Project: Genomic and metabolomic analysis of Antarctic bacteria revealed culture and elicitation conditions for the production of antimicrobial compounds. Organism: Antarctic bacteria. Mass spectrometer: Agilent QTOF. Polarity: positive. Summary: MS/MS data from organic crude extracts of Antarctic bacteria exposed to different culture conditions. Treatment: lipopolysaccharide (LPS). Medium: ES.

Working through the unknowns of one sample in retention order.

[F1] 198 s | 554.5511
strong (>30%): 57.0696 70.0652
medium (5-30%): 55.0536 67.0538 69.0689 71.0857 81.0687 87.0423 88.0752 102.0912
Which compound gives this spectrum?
Ion formula probably C35H72NO3+.

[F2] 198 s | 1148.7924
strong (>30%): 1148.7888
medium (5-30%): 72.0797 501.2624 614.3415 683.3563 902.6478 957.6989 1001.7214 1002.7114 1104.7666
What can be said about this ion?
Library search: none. No confident formula. By mass alone: 72.0797 C4H10N+.

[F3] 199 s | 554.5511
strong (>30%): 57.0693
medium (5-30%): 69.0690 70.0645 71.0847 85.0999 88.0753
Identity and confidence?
Assigned ions: 85.0999 C6H13+, 71.0847 C5H11+, 69.0690 C5H9+, 57.0693 C4H9+. Ion formula probably C35H72NO3+.

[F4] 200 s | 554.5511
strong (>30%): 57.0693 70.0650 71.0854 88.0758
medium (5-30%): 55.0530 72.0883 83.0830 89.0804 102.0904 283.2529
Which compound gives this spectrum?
Ion formula probably C35H72NO3+.

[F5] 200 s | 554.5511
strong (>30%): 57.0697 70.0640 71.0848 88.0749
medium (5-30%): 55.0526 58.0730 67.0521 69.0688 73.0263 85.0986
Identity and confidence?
Ion formula probably C35H72NO3+.

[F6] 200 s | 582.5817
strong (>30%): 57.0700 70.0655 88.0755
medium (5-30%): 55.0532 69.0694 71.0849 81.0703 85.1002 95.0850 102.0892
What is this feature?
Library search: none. Candidate ion formulas, none certain: C37H76NO3+ (score 0.71, explains 76%). Top candidate: [M+H]+ of C37H75NO3. By mass alone: 88.0755 C4H10NO+, 85.1002 C6H13+, 81.0703 C6H9+, 71.0849 C5H11+, 70.0655 C4H8N+, 69.0694 C5H9+, 57.0700 C4H9+, 55.0532 C4H7+. Possible markers: 70.0655 (proline immonium).

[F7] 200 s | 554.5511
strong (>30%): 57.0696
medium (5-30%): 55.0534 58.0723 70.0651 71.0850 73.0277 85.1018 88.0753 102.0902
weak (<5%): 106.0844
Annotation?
Main product ions: 85.1018 C6H13+, 73.0277 C3H5O2+, 71.0850 C5H11+, 57.0696 C4H9+, 55.0534 C4H7+. Ion formula probably C35H72NO3+.

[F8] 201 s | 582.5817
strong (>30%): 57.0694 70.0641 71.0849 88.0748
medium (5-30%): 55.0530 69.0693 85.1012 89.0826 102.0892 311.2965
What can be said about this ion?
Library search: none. Candidate ion formulas, none certain: C37H76NO3+ (score 0.74, explains 79%). Top candidate: [M+H]+ of C37H75NO3. By mass alone: 88.0748 C4H10NO+, 85.1012 C6H13+, 71.0849 C5H11+, 70.0641 C4H8N+, 69.0693 C5H9+, 57.0694 C4H9+, 55.0530 C4H7+. Possible markers: 70.0641 (proline immonium).

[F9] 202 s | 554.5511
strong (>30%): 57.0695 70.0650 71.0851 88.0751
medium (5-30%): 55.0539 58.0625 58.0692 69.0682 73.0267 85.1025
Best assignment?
Ion formula probably C35H72NO3+.

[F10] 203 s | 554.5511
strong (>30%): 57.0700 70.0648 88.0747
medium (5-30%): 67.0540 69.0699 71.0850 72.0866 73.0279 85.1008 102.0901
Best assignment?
Fragments: 85.1008 C6H13+, 73.0279 C3H5O2+, 71.0850 C5H11+, 69.0699 C5H9+, 67.0540 C5H7+, 57.0700 C4H9+. Ion formula probably C35H72NO3+.

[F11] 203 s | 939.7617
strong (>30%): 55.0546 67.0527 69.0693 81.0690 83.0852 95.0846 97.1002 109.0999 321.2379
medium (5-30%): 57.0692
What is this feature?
Assigned ions: 95.0846 C7H11+, 83.0852 C6H11+, 69.0693 C5H9+. Likely formula C57H104O8 ([M+Na]+, ion C57H104NaO8+).

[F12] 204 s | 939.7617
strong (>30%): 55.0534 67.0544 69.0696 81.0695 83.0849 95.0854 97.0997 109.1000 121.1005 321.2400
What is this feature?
Assigned ions: 95.0854 C7H11+, 83.0849 C6H11+. Likely formula C57H104O8 ([M+Na]+, ion C57H104NaO8+).

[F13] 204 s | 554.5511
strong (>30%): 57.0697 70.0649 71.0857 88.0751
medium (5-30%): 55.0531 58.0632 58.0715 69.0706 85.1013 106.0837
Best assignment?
Ion formula probably C35H72NO3+.

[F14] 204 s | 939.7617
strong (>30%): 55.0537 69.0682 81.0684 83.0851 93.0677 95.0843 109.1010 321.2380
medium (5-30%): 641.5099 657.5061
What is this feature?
Fragment formulas: 321.2380 C18H34NaO3+, 109.1010 C8H13+, 83.0851 C6H11+, 69.0682 C5H9+, 55.0537 C4H7+. Likely formula C57H104O8 ([M+Na]+, ion C57H104NaO8+).

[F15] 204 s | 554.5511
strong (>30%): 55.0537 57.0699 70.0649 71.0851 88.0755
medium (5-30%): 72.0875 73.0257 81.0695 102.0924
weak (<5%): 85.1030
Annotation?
Assigned ions: 81.0695 C6H9+, 71.0851 C5H11+, 57.0699 C4H9+, 55.0537 C4H7+. Ion formula probably C35H72NO3+.

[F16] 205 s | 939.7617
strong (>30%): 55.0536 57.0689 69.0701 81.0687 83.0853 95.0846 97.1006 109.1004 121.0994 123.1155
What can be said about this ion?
Assigned ions: 97.1006 C7H13+, 83.0853 C6H11+, 69.0701 C5H9+, 55.0536 C4H7+. Likely formula C57H104O8 ([M+Na]+, ion C57H104NaO8+).

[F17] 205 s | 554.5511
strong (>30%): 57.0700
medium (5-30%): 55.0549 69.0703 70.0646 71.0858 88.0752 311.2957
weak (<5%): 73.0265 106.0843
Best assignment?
Fragment formulas: 311.2957 C20H39O2+, 71.0858 C5H11+, 69.0703 C5H9+, 57.0700 C4H9+, 55.0549 C4H7+. Ion formula probably C35H72NO3+.

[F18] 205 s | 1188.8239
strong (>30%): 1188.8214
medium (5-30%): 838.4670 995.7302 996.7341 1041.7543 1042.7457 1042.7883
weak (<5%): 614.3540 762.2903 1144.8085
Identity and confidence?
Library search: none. No confident formula.

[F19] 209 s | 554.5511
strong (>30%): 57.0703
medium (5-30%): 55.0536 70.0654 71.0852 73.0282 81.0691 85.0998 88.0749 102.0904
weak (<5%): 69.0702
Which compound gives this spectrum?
Ion formula probably C35H72NO3+.

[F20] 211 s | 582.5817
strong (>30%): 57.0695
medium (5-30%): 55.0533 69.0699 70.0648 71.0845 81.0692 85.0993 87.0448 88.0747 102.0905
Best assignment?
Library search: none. Candidate ion formulas, none certain: C37H76NO3+ (score 0.68, explains 87%). Top candidate: [M+H]+ of C37H75NO3. By mass alone: 88.0747 C4H10NO+, 87.0448 C4H7O2+, 85.0993 C6H13+, 71.0845 C5H11+, 70.0648 C4H8N+, 69.0699 C5H9+, 57.0695 C4H9+, 55.0533 C4H7+. Possible markers: 70.0648 (proline immonium).

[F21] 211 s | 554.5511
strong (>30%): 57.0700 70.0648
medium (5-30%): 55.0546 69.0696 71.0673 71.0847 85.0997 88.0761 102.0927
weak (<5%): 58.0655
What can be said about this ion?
Ion formula probably C35H72NO3+.

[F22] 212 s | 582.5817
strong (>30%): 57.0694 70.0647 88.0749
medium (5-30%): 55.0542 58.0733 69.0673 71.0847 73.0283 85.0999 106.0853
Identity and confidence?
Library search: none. Candidate ion formulas, none certain: C37H76NO3+ (score 0.60, explains 76%). Top candidate: [M+H]+ of C37H75NO3. By mass alone: 106.0853 C4H12NO2+, 88.0749 C4H10NO+, 85.0999 C6H13+, 73.0283 C3H5O2+, 71.0847 C5H11+, 70.0647 C4H8N+, 57.0694 C4H9+, 55.0542 C4H7+. Possible markers: 70.0647 (proline immonium).

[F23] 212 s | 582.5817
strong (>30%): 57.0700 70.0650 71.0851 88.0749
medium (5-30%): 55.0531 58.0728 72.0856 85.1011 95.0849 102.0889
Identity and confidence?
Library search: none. Candidate ion formulas, none certain: C37H76NO3+ (score 0.70, explains 85%). Top candidate: [M+H]+ of C37H75NO3. Under C37H76NO3+: fragment formulas: 88.0749 C4H10NO+, 71.0851 C5H11+, 70.0650 C4H8N+, 57.0700 C4H9+.
